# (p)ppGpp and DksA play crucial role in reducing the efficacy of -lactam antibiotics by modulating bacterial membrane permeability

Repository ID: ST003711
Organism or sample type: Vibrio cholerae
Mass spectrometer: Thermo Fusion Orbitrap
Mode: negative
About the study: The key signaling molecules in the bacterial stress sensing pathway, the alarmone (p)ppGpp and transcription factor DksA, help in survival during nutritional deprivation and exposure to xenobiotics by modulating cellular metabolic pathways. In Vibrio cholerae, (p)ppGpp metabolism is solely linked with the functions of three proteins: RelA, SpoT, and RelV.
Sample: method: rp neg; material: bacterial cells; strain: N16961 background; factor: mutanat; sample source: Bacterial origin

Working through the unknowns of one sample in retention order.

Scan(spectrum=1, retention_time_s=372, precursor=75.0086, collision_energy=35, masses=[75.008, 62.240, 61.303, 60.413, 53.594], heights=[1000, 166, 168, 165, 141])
The ion is C2H3O3-. A better scan would help confirm this.

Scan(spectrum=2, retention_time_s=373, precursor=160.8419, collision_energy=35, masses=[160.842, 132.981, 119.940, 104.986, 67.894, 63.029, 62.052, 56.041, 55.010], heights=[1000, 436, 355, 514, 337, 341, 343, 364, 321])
Likely inorganic or metal-containing ion. A better scan would help confirm this. Estimated probability 0.78.

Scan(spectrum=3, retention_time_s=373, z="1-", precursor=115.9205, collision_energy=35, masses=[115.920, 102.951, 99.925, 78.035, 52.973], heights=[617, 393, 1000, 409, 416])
Likely inorganic or metal-containing ion. Estimated probability 0.65.

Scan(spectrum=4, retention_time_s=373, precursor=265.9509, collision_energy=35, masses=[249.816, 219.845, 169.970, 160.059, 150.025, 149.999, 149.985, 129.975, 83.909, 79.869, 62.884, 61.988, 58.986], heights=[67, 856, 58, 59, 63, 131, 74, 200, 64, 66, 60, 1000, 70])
Probably not a sample metabolite as such: salt cluster ion, C3H3NO9Na3-. Estimated probability 0.97.

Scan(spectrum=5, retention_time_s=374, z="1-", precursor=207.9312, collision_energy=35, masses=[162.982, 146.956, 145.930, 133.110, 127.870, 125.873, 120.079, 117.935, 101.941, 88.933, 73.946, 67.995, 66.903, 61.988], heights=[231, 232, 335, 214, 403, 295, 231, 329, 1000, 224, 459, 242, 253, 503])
Likely inorganic or metal-containing ion. Estimated probability 0.80.

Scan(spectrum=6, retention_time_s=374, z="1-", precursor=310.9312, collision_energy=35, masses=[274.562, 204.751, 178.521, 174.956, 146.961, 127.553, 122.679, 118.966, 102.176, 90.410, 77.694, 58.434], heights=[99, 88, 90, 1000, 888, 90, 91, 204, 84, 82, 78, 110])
Likely inorganic or metal-containing ion. Estimated probability 0.80.

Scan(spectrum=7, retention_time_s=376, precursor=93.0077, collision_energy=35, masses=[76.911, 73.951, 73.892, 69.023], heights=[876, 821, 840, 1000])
Likely inorganic or metal-containing ion. Estimated probability 0.65.

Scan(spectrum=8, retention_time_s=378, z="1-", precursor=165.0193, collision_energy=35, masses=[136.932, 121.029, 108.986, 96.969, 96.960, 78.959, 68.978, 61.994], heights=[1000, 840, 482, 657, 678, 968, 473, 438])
Tentative composition C8H5O4-. Much of the strong signal is not assigned to this ion. The spectrum may be mixed.

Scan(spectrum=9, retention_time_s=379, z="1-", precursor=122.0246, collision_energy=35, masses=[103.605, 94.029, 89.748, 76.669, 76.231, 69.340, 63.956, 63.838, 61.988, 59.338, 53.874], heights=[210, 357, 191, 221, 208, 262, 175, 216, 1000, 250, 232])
Tentative composition C6H4NO2-. A better scan would help confirm this. Much of the strong signal is not assigned to this ion.

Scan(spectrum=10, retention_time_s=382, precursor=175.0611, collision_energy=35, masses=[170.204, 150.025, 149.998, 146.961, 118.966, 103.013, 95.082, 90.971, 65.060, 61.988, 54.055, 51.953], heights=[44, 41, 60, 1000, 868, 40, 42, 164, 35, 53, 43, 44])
The ion is C7H11O5-. A better scan would help confirm this. Much of the strong signal is not assigned to this ion. The spectrum may be mixed.

Scan(spectrum=11, retention_time_s=382, precursor=112.9854, collision_energy=35, masses=[104.564, 102.834, 97.952, 96.369, 84.990, 82.238, 68.995, 64.197, 58.434, 50.399], heights=[16, 16, 14, 15, 35, 14, 1000, 15, 15, 14], assignment=["", "", "", "", "", "", "CF3- (loss of CO2)", "", "", ""])
Tentatively Trifluoroacetic acid, O=C(O)C(F)(F)F or a related isomer (C2HF3O2, [M-H]-). Estimated probability 0.51.
Structure candidates for C2HF3O2 [M-H]-, most likely first: Trifluoroacetic acid, O=C(O)C(F)(F)F: 0.48 | other: 0.52

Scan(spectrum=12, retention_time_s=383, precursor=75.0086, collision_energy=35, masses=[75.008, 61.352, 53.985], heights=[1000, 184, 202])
The ion is C2H3O3-. A better scan would help confirm this.

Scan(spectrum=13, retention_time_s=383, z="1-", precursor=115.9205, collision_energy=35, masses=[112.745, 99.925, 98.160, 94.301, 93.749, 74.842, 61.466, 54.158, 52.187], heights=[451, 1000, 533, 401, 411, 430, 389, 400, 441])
Likely inorganic or metal-containing ion. A better scan would help confirm this. Estimated probability 0.78.

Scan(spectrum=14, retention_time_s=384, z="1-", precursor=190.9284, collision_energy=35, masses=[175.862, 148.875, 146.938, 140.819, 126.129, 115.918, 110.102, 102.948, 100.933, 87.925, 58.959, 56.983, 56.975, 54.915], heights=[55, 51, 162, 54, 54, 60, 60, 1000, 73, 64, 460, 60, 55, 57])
Likely inorganic or metal-containing ion. Estimated probability 0.80.

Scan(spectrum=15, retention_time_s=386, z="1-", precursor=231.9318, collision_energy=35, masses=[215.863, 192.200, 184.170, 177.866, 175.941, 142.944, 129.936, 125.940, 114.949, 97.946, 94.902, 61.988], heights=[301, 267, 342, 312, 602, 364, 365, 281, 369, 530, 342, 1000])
Likely inorganic or metal-containing ion. Estimated probability 0.80.

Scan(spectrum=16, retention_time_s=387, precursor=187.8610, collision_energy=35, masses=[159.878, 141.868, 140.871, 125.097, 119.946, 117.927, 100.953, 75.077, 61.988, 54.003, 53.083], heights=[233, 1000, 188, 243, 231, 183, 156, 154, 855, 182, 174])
Likely inorganic or metal-containing ion. Estimated probability 0.80.

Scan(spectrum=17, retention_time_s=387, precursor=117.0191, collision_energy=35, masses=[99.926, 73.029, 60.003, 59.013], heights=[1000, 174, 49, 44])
The ion is C4H5O4-. Much of the strong signal is not assigned to this ion. The spectrum may be mixed.

Scan(spectrum=18, retention_time_s=388, precursor=112.9854, collision_energy=35, masses=[112.985, 84.990, 77.974, 68.995, 66.971], heights=[24, 36, 16, 1000, 16], assignment=["C2F3O2- precursor", "", "", "CF3- (loss of CO2)", ""])
[M-H]- of C2HF3O2; best candidate, uncertain: Trifluoroacetic acid, O=C(O)C(F)(F)F. Estimated probability 0.57.
Structure candidates for C2HF3O2 [M-H]-, most likely first: Trifluoroacetic acid, O=C(O)C(F)(F)F: 0.57 | other: 0.43

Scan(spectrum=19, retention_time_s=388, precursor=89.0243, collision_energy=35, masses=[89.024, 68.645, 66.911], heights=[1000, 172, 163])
The ion is C3H5O3-. A better scan would help confirm this.

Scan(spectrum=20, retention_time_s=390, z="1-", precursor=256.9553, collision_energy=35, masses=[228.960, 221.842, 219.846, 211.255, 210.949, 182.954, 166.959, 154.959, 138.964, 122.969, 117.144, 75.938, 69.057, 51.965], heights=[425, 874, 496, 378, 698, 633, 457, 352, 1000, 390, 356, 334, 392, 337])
Likely inorganic or metal-containing ion. Estimated probability 0.80.

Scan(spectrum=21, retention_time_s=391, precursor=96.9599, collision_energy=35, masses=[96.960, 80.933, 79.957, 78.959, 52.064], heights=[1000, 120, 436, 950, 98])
Likely inorganic or metal-containing ion. Estimated probability 0.65. The spectrum may be mixed.

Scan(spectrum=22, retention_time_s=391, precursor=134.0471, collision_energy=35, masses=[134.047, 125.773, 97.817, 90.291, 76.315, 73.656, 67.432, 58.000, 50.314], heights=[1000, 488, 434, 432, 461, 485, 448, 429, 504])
Tentative composition C5H4N5-. A better scan would help confirm this. Much of the strong signal is not assigned to this ion.

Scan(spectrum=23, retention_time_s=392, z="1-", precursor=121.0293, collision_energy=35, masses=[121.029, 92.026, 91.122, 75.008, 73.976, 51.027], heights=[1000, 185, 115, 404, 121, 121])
The ion is C7H5O2-. A better scan would help confirm this.

Scan(spectrum=24, retention_time_s=393, precursor=112.9854, collision_energy=35, masses=[112.985, 110.418, 103.217, 101.233, 84.990, 79.189, 75.580, 68.995, 63.405, 58.639, 50.587], heights=[19, 14, 14, 15, 31, 14, 15, 1000, 14, 13, 14], assignment=["C2F3O2- precursor", "", "", "", "", "", "", "CF3- (loss of CO2)", "", "", ""])
[M-H]- of C2HF3O2, probably Trifluoroacetic acid, O=C(O)C(F)(F)F. Estimated probability 0.81.
Structure candidates for C2HF3O2 [M-H]-, most likely first: Trifluoroacetic acid, O=C(O)C(F)(F)F: 0.81 | other: 0.19

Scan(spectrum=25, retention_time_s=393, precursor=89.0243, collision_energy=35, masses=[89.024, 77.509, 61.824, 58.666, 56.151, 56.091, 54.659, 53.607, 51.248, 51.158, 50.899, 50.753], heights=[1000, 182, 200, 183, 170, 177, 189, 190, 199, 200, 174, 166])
The ion is C3H5O3-. A better scan would help confirm this. Much of the strong signal is not assigned to this ion.

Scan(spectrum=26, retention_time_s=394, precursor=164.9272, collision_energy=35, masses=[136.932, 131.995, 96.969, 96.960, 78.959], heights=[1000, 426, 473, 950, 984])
Likely inorganic or metal-containing ion. Estimated probability 0.80. The spectrum may be mixed.

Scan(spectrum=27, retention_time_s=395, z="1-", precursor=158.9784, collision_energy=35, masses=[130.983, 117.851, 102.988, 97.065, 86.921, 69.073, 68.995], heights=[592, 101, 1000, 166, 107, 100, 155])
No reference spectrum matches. No formula scored well. Losses from the precursor: CO to 130.983.

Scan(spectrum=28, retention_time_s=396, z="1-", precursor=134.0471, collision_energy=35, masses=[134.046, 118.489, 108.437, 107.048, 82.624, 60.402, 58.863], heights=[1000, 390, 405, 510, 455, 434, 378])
Tentative composition C5H4N5-. A better scan would help confirm this. Much of the strong signal is not assigned to this ion.

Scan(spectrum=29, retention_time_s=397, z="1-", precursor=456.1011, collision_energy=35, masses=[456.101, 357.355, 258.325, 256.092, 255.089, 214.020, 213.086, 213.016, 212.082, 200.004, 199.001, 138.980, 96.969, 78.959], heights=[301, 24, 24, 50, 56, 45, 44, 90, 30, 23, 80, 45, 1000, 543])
[M-H]- of C17H21N4O9P; best candidate, uncertain: flavin mononucleotide, Cc1cc2nc3c(O)nc(=O)nc-3n(CC(O)C(O)C(O)COP(=O)(O)O)c2cc1C. The selected precursor is its M+1 isotope peak. Estimated probability 0.59.
